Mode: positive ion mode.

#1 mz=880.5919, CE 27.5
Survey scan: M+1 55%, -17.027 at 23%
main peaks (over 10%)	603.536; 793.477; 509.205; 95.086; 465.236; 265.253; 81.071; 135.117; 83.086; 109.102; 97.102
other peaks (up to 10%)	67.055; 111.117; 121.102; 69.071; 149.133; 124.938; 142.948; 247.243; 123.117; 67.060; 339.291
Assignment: Tentative composition C45H87NO13P+. Class: Glycerophospholipids. (p = 0.87). Retention 9.3 min.

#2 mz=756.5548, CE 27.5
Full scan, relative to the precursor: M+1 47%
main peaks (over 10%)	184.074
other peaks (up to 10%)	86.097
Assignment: Assigned ions: 184.074 C5H15NO4P+, 86.097 C5H12N+. Likely formula C42H78NO8P ([M+H]+, ion C42H79NO8P+). Class: Glycerophospholipids. (p = 0.93). Retention 9.3 min.

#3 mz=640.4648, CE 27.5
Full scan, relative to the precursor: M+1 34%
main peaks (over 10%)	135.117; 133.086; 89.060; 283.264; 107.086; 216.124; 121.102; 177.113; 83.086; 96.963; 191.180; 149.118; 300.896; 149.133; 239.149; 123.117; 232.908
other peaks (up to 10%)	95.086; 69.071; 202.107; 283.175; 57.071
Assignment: Tentative composition C32H66NO11+. The call may need more than this one scan. (p = 0.79). Retention 9.3 min.

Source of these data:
Organism or sample type: Homo sapiens
MS platform: Thermo Q Exactive Orbitrap
Extract: acetonitrile phase (polar lipids)
Clinical group: healthy
Material: adipose tissue
This injection: chromatography: Reversed phase; Thermo Accucore C18 (150 x 2.1mm,2.6um); extraction phase: ACN; sample source: Gluteal WAT
Project: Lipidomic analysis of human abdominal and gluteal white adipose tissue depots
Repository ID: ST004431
